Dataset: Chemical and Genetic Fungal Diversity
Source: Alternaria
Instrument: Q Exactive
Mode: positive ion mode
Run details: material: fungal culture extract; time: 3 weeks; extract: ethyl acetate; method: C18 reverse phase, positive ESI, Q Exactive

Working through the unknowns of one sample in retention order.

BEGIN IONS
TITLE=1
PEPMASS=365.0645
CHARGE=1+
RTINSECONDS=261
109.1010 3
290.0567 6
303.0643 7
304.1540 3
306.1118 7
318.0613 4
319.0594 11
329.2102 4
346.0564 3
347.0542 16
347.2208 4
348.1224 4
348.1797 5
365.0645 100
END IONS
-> Mass differences fit H2O to 347.0542, CH2O2 to 319.0594. Composition C20H13O7+; not identified further.

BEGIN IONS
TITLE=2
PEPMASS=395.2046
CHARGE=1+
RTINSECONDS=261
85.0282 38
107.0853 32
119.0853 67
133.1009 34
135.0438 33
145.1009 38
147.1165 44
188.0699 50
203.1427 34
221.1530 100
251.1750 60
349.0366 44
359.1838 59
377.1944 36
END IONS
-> Mass differences fit H2O to 377.1944, 2 H2O to 359.1838. Fragments with one fitting formula: 147.1165 C11H15+, 145.1009 C11H13+, 133.1009 C10H13+, 119.0853 C9H11+, 107.0853 C8H11+, 85.0282 C4H5O2+.

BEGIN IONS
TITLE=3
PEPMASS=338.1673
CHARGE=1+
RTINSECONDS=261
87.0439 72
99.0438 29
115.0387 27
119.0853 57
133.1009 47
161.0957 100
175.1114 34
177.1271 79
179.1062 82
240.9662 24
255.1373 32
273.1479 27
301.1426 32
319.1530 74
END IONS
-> Composition C18H25O6+; not identified further. The selected precursor is its M+1 isotope peak. (p = 0.93)

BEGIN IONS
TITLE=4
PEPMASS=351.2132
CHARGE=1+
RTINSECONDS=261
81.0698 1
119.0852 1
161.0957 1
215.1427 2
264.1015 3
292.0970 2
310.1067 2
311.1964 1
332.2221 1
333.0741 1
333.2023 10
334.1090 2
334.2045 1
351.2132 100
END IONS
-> Mass differences fit H2O to 333.2023. Likely formula C18H32O5 ([M+Na]+, ion C18H32NaO5+). A better scan would help confirm this. (p = 0.92)

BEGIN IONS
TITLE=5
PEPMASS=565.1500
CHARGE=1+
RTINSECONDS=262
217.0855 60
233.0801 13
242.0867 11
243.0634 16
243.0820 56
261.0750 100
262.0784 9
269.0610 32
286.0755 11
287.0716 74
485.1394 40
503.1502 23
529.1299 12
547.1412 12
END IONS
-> Mass differences fit 2 H2O to 529.1299. Ranked ion formulas (unconfirmed): C21H29N2O16+ (90% of fragment height). Top candidate: [M+H]+ of C21H28N2O16.

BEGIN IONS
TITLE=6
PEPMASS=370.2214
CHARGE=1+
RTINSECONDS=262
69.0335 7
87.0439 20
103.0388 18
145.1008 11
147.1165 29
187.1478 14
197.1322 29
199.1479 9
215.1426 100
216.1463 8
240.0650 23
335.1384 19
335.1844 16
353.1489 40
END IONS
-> Mass differences fit H2O + NH3 to 335.1844. Best ion formula, uncertain: C19H32NO6+.

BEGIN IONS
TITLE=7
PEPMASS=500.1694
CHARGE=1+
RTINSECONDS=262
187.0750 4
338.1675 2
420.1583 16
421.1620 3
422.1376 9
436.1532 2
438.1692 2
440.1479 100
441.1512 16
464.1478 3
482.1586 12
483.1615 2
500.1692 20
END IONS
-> Mass differences fit H2O to 482.1586, C2H4O2 to 440.1479.

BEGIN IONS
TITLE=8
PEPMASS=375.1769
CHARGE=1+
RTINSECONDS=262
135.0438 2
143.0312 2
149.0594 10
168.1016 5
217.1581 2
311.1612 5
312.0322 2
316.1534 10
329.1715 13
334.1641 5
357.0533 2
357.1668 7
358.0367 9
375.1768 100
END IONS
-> Mass differences fit H2O to 357.1668, CH2O2 to 329.1715, CH2O2 + H2O to 311.1612. Likely formula C19H28O6 ([M+Na]+, ion C19H28NaO6+). A better scan would help confirm this. (p = 0.91).
Chance of each structure for C19H28O6 [M+Na]+: CC(=O)OCC12OC3C=C(C)C(O)CC3(C)C1(C)CCC2OC(C)=O: 7% | C=CC(C)C(=O)C=C(CCC(=C)COC(C)=O)C(C)(O)COC(C)=O: 3% | something else: 90%

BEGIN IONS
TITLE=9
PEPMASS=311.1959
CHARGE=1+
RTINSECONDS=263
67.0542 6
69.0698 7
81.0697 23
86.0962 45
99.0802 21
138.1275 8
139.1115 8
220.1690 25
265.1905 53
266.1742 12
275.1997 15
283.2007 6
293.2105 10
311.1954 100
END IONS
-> Mass differences fit CO to 283.2007, CH3NO to 266.1742, CH2O2 to 265.1905. Best ion formula, uncertain: C16H27N2O4+. A better scan would help confirm this. (p = 0.89)

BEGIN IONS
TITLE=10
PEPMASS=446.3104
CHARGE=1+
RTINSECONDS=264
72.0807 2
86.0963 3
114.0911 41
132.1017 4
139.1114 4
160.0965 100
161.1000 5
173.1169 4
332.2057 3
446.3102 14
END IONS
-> Best ion formula, uncertain: C23H44NO7+. Another ion of the same compound would help confirm this. (p = 0.87)

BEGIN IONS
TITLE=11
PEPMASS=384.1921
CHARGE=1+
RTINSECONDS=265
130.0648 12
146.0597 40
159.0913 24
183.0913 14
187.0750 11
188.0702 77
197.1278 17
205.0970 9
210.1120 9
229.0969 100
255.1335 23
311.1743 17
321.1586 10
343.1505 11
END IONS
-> Fragments with one fitting formula: 159.0913 C10H11N2+, 130.0648 C9H8N+. Possible markers: 159.0913 (tryptophan immonium). Ranked ion formulas (unconfirmed): C21H26N3O4+ (92% of fragment height).

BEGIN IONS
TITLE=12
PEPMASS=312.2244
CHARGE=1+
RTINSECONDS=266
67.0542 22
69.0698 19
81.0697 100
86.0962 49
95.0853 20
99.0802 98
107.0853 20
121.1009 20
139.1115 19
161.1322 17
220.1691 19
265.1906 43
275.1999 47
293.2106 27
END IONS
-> Fragments with one fitting formula: 107.0853 C8H11+, 99.0802 C6H11O+, 95.0853 C7H11+, 86.0962 C5H12N+, 81.0697 C6H9+, 69.0698 C5H9+, 67.0542 C5H7+. Possible markers: 86.0962 (leucine or isoleucine immonium).

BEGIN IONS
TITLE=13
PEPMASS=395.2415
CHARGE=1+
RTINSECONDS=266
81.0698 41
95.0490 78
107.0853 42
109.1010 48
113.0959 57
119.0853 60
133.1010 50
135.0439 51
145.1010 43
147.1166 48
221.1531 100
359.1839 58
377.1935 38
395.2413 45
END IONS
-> Likely formula C22H34O6 ([M+H]+, ion C22H35O6+). (p = 0.74)

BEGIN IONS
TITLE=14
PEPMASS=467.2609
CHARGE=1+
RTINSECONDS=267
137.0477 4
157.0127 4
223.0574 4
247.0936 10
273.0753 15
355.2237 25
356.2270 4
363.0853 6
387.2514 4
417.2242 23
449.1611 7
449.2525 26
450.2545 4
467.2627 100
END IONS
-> Likely formula C23H40O8 ([M+Na]+, ion C23H40NaO8+).

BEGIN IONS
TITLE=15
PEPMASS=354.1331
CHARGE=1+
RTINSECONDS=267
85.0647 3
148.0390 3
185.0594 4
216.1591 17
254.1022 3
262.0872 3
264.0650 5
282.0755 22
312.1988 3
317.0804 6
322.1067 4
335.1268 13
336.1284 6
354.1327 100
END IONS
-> Mass differences fit CH4O to 322.1067. Main product ions: 322.1067 C19H16NO4+, 282.0755 C16H12NO4+, 264.0650 C16H10NO3+, 185.0594 C12H9O2+. Best ion formula, uncertain: C20H20NO5+. (p = 0.63)

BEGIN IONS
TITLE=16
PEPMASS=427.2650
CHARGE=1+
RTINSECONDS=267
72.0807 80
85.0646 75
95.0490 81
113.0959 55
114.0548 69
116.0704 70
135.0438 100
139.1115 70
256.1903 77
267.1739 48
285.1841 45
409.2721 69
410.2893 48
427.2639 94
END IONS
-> Fragments with one fitting formula: 139.1115 C9H15O+, 116.0704 C5H10NO2+, 114.0548 C5H8NO2+, 113.0959 C7H13O+, 95.0490 C6H7O+, 85.0646 C5H9O+, 72.0807 C4H10N+.

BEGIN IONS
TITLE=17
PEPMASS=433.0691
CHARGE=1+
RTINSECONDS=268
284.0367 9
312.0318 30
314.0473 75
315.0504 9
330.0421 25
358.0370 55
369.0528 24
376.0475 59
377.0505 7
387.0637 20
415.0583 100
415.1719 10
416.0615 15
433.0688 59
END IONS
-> Probably not a sample metabolite as such: iron adduct ion, FeC18H21N2O7+. (p = 0.57)

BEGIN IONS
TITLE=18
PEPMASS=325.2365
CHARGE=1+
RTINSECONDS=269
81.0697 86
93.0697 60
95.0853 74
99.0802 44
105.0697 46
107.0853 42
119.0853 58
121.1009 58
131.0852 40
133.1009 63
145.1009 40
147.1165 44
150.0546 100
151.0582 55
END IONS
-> Likely formula C19H32O4 ([M+H]+, ion C19H33O4+). (p = 0.86)

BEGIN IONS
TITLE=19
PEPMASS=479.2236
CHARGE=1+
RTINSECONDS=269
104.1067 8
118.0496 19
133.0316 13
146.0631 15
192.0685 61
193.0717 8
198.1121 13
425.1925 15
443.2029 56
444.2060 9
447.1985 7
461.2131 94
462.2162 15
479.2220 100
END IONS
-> Mass differences fit H2O to 461.2131, 2 H2O to 443.2029, 3 H2O to 425.1925. Fragments with one fitting formula: 118.0496 C4H8NO3+, 104.1067 C5H14NO+.

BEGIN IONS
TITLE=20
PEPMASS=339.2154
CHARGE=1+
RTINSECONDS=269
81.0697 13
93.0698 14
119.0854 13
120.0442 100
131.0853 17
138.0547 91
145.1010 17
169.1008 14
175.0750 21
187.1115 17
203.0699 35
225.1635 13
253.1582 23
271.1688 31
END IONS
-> Best ion formula, uncertain: C19H31O5+. A better scan would help confirm this. Much of the strong signal is not assigned to this ion.

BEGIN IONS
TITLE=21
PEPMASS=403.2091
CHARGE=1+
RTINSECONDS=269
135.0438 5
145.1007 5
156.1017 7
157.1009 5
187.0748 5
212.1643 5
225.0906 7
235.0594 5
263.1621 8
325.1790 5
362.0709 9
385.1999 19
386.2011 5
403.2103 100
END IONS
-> Fragments with one fitting formula: 157.1009 C12H13+, 156.1017 C8H14NO2+, 145.1007 C11H13+.

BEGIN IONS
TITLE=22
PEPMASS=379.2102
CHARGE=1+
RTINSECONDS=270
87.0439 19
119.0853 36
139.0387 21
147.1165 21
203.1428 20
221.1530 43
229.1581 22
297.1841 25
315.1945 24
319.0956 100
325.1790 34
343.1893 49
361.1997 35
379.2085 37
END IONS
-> Mass differences fit H2O to 361.1997, 2 H2O to 343.1893, 3 H2O to 325.1790, CH2O2 + H2O to 315.1945. Assigned ions: 361.1997 C21H29O5+, 343.1893 C21H27O4+, 325.1790 C21H25O3+, 297.1841 C20H25O2+, 221.1530 C14H21O2+, 119.0853 C9H11+. Composition C21H31O6+; not identified further. (p = 1.00).
Chance of each structure for C21H30O6 [M+H]+: Tricycloalterfurene F, CC(=CC1CC2(C)OC3=C(CC2O1)C(=O)C(O)CC3)CCCC(C)C(=O)O: 7% | Tricycloalterfurene E, CC(=CC1CC2(C)OC3=C(CC2O1)C(=O)CCC3O)CCCC(C)C(=O)O: 3% | something else: 90%

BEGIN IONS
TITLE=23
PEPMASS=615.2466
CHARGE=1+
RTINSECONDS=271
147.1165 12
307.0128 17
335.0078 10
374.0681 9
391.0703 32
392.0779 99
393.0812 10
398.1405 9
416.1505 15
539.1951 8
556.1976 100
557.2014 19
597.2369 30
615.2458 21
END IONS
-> Mass differences fit H2O to 597.2369. Fragments with one fitting formula: 147.1165 C11H15+. Ranked ion formulas (unconfirmed): C30H39N4O8S+ (91% of fragment height).

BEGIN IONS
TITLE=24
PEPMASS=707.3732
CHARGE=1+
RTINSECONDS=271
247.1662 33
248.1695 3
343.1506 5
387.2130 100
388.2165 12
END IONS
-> Ranked ion formulas (unconfirmed): C39H56NaO10+ (94% of fragment height).

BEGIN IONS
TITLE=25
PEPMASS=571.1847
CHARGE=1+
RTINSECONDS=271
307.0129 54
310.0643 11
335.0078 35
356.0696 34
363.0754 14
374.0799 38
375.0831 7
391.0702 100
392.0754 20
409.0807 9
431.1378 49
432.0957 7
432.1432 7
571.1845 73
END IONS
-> Ranked ion formulas (unconfirmed): C27H31N4O8S+ (94% of fragment height).

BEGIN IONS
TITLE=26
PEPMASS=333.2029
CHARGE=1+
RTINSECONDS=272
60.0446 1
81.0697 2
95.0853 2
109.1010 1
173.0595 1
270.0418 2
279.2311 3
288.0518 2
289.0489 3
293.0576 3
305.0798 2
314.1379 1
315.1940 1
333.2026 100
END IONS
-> Composition C18H30NaO4+; not identified further. A better scan would help confirm this.

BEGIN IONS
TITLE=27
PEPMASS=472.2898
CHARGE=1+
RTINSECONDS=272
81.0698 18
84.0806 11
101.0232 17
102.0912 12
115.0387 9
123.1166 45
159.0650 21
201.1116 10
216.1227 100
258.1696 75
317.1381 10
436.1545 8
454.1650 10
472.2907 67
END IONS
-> Best ion formula, uncertain: C24H42NO8+. A better scan would help confirm this. (p = 0.78)

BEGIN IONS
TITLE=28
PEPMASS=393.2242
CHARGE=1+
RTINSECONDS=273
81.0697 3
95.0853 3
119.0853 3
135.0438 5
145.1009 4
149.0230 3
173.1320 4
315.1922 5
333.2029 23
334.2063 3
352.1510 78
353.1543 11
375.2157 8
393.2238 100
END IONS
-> Mass differences fit C2H4O2 to 333.2029. Fragments: 333.2029 C18H30NaO4+, 135.0438 C8H7O2+. Likely formula C20H34O6 ([M+Na]+, ion C20H34NaO6+).

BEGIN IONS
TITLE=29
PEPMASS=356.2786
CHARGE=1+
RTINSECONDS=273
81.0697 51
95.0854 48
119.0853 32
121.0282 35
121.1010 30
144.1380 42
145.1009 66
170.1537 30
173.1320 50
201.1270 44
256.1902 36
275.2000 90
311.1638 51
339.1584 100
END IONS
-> Fragment formulas: 275.2000 C18H27O2+, 145.1009 C11H13+. Best ion formula, uncertain: C20H38NO4+. (p = 0.59)
